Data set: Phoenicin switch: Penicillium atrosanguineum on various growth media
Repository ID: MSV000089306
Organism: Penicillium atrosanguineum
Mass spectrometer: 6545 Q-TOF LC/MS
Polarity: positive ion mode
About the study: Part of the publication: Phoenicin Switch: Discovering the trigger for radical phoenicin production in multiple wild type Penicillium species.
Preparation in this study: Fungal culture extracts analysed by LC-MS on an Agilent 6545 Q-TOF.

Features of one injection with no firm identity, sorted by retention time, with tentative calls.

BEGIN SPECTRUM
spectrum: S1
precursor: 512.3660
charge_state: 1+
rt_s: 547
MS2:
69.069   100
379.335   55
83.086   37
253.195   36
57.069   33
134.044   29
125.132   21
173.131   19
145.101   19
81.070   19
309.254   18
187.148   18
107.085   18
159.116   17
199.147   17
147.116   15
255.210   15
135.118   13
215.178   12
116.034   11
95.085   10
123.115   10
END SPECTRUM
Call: Fragments with one fitting formula: 145.101 C11H13+, 125.132 C9H17+, 83.086 C6H11+, 69.069 C5H9+, 57.069 C4H9+.

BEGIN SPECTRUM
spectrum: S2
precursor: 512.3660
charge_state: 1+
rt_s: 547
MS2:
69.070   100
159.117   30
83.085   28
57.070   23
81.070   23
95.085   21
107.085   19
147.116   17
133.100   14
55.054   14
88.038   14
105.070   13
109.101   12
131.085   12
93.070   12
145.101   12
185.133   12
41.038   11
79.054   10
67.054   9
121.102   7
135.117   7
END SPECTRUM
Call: Fragments with one fitting formula: 159.117 C12H15+, 83.085 C6H11+, 81.070 C6H9+, 69.070 C5H9+, 57.070 C4H9+.

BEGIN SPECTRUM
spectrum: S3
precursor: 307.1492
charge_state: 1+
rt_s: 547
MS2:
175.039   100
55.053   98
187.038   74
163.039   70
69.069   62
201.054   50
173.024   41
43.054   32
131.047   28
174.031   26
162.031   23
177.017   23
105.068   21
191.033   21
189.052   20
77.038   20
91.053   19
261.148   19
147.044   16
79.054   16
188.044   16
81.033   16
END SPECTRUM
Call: Fragments with one fitting formula: 79.054 C6H7+, 77.038 C6H5+, 69.069 C5H9+, 55.053 C4H7+, 43.054 C3H7+.

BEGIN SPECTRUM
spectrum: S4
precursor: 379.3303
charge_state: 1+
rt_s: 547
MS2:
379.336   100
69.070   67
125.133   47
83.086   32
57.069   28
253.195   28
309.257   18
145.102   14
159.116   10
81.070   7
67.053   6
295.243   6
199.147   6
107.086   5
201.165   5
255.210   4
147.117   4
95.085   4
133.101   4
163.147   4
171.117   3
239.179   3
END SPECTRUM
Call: Fragments with one fitting formula: 145.102 C11H13+, 125.133 C9H17+, 83.086 C6H11+, 69.070 C5H9+, 57.069 C4H9+. Ranked ion formulas (unconfirmed): C23H43N2O2+ 0.49.

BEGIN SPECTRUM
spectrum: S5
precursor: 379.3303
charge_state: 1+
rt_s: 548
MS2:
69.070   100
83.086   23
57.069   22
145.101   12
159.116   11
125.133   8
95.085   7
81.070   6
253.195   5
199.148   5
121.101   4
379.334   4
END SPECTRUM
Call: Fragments with one fitting formula: 159.116 C12H15+, 145.101 C11H13+, 83.086 C6H11+, 69.070 C5H9+, 57.069 C4H9+.

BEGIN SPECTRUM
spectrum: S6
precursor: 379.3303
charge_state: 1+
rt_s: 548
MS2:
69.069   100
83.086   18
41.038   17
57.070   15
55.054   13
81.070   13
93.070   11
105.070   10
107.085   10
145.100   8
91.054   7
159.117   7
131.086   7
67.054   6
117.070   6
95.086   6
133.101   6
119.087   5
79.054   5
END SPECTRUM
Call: Fragments with one fitting formula: 83.086 C6H11+, 69.069 C5H9+, 57.070 C4H9+, 55.054 C4H7+, 41.038 C3H5+.

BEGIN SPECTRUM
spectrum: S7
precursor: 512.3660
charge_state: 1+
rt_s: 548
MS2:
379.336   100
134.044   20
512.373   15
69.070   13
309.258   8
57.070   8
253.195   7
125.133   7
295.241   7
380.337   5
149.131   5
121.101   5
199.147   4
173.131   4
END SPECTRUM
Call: Fragments with one fitting formula: 125.133 C9H17+, 69.070 C5H9+, 57.070 C4H9+.

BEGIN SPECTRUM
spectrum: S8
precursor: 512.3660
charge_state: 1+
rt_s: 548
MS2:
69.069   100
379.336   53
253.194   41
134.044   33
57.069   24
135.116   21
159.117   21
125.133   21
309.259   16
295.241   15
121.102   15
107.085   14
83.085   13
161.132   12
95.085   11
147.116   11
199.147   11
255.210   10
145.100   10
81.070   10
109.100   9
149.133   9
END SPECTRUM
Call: Fragments with one fitting formula: 159.117 C12H15+, 125.133 C9H17+, 121.102 C9H13+, 69.069 C5H9+, 57.069 C4H9+.

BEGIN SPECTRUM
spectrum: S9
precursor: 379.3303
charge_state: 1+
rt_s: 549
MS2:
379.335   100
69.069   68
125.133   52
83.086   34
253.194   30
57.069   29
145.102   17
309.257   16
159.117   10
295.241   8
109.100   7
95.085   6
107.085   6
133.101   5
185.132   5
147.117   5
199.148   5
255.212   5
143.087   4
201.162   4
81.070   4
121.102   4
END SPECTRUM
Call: Fragments with one fitting formula: 145.102 C11H13+, 125.133 C9H17+, 83.086 C6H11+, 69.069 C5H9+, 57.069 C4H9+. Ranked ion formulas (unconfirmed): C23H43N2O2+ 0.34.

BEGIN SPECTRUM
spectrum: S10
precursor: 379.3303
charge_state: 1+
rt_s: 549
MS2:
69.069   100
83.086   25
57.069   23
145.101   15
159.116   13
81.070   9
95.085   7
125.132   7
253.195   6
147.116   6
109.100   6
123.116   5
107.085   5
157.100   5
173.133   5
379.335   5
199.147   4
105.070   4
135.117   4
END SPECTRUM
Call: Fragments with one fitting formula: 159.116 C12H15+, 145.101 C11H13+, 83.086 C6H11+, 69.069 C5H9+, 57.069 C4H9+.

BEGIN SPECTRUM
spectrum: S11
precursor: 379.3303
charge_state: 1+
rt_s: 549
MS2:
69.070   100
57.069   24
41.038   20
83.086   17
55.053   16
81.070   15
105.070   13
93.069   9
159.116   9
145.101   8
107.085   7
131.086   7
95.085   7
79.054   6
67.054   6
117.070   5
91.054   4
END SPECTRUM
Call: Fragments with one fitting formula: 83.086 C6H11+, 69.070 C5H9+, 57.069 C4H9+, 55.053 C4H7+, 41.038 C3H5+.

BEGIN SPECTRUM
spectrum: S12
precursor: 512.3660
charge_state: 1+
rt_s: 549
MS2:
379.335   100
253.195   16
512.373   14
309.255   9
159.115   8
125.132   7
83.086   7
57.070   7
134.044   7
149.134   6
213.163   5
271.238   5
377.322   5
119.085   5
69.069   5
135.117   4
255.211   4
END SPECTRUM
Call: Fragments with one fitting formula: 125.132 C9H17+, 83.086 C6H11+, 57.070 C4H9+.

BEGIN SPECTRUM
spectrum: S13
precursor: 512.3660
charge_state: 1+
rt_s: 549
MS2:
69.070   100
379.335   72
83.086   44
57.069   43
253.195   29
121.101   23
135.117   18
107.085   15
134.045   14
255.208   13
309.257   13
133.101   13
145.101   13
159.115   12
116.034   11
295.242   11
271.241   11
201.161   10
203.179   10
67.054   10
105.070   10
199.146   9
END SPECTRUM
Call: Fragments with one fitting formula: 135.117 C10H15+, 121.101 C9H13+, 83.086 C6H11+, 69.070 C5H9+, 57.069 C4H9+.

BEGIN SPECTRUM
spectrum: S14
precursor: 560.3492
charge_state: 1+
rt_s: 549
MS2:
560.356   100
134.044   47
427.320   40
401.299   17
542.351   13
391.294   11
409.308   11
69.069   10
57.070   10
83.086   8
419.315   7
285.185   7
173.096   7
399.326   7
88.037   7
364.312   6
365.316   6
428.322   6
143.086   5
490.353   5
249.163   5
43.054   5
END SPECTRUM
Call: Fragments with one fitting formula: 143.086 C11H11+, 83.086 C6H11+, 57.070 C4H9+, 43.054 C3H7+. Ranked ion formulas (unconfirmed): C32H51NO5P+ 0.10.

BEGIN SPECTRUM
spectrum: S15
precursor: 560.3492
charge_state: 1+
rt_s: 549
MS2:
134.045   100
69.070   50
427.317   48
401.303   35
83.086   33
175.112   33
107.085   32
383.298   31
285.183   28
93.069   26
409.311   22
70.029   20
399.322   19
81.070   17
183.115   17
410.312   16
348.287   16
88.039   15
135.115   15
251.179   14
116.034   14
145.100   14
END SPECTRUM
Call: Fragments with one fitting formula: 107.085 C8H11+, 93.069 C7H9+, 83.086 C6H11+, 70.029 C3H4NO+, 69.070 C5H9+.

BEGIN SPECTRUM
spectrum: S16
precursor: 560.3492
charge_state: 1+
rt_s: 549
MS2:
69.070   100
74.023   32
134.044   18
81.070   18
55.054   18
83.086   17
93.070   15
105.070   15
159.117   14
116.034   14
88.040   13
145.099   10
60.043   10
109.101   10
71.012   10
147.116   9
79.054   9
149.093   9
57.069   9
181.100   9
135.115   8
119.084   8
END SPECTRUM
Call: Fragments with one fitting formula: 83.086 C6H11+, 81.070 C6H9+, 74.023 C2H4NO2+, 69.070 C5H9+, 55.054 C4H7+.

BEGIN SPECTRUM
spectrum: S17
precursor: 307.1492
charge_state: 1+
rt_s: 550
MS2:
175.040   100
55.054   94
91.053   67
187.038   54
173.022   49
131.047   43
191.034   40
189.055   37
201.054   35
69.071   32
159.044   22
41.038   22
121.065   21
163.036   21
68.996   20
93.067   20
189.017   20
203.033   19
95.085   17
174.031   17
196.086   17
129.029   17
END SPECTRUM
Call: Fragments with one fitting formula: 121.065 C8H9O+, 95.085 C7H11+, 69.071 C5H9+, 55.054 C4H7+, 41.038 C3H5+.

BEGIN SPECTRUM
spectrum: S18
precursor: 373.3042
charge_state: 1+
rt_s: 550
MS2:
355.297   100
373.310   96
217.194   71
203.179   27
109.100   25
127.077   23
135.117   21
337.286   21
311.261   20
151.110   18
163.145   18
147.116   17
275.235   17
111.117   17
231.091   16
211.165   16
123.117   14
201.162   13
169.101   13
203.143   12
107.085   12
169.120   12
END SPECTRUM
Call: Fragments with one fitting formula: 169.101 C13H13+, 135.117 C10H15+, 123.117 C9H15+, 111.117 C8H15+, 109.100 C8H13+. Ranked ion formulas (unconfirmed): C20H41N2O4+ 0.74. Top candidate: [M+H]+ of C20H40N2O4.

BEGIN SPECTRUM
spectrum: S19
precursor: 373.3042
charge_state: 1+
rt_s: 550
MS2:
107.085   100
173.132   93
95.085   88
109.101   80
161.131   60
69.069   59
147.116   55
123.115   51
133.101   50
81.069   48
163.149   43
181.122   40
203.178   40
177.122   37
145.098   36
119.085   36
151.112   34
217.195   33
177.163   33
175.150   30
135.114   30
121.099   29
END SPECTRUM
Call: Fragments with one fitting formula: 173.132 C13H17+, 109.101 C8H13+, 107.085 C8H11+, 95.085 C7H11+, 69.069 C5H9+. Ranked ion formulas (unconfirmed): C20H41N2O4+ 0.32.

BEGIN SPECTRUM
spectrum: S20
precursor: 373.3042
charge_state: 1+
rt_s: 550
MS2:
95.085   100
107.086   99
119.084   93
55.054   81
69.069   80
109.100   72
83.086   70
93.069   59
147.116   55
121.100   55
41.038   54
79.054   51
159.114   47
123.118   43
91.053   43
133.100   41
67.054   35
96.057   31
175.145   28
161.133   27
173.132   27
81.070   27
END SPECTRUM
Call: Fragments with one fitting formula: 109.100 C8H13+, 107.086 C8H11+, 95.085 C7H11+, 69.069 C5H9+, 55.054 C4H7+.

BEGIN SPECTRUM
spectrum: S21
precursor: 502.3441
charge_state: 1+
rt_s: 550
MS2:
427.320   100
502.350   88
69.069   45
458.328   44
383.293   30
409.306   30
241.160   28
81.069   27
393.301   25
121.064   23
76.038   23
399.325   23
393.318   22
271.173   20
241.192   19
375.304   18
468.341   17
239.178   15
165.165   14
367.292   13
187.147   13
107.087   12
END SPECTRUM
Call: Fragments with one fitting formula: 165.165 C12H21+, 81.069 C6H9+, 69.069 C5H9+.

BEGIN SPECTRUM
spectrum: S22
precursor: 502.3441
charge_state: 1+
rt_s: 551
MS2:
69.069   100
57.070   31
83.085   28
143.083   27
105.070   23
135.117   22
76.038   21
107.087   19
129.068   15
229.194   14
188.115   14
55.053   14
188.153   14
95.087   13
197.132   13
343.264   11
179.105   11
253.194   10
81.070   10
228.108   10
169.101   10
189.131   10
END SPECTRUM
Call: Fragments with one fitting formula: 135.117 C10H15+, 105.070 C8H9+, 83.085 C6H11+, 69.069 C5H9+, 57.070 C4H9+.
